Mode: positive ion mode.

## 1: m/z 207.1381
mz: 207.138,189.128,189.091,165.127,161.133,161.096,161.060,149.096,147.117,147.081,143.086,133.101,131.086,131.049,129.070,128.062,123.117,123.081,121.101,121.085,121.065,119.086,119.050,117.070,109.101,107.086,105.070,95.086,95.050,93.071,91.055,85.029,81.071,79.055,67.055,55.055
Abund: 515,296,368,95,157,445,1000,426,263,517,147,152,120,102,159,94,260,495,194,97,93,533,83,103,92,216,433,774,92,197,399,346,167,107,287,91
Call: Ion formula C13H19O2+; adduct and structure open. Confidence 1.00. CE 27.5.
Peak assignments: 55.055 C4H7+; 67.055 C5H7+; 79.055 C6H7+; 81.071 C6H9+; 85.029 C4H5O2+; 91.055 C7H7+; 93.071 C7H9+; 95.050 C6H7O+; 95.086 C7H11+; 105.070 C8H9+; 107.086 C8H11+; 109.101 C8H13+; 117.070 C9H9+; 119.050 C8H7O+; 119.086 C9H11+; 121.065 C8H9O+; 121.101 C9H13+; 123.081 C8H11O+; 123.117 C9H15+; 129.070 C10H9+; 131.086 C10H11+; 133.101 C10H13+; 143.086 C11H11+; 147.081 C10H11O+; 147.117 C11H15+; 149.096 C10H13O+; 161.096 C11H13O+; 161.133 C12H17+; 165.127 C11H17O+; 189.128 C13H17O+; 207.138 precursor

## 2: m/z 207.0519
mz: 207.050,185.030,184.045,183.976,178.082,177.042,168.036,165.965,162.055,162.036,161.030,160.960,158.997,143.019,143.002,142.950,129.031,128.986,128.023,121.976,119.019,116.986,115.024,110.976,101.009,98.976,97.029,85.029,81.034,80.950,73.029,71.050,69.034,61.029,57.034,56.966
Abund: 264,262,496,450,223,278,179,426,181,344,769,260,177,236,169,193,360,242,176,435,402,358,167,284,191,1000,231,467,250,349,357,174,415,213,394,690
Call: Neutral losses: CH2O to 177.042. Small ions: 97.029 C5H5O2+, 85.029 C4H5O2+, 81.034 C5H5O+. Formula: undetermined. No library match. CE 27.5.

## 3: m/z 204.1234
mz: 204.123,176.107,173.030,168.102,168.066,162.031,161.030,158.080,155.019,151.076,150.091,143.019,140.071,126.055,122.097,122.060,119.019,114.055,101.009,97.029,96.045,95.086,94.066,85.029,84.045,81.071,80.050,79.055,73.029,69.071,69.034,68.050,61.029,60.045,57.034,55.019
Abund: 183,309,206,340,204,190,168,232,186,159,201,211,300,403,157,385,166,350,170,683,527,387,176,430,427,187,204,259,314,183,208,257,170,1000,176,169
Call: Neutral losses: 2 H2O to 168.102, 3 H2O to 150.091. Small ions: 114.055 C5H8NO2+, 95.086 C7H11+, 85.029 C4H5O2+, 84.045 C4H6NO+. Formula: undetermined. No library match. CE 27.5.

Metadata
Organism listed for the study: Adiantum capillus-veneris
Mass spectrometer: Q Exactive
Data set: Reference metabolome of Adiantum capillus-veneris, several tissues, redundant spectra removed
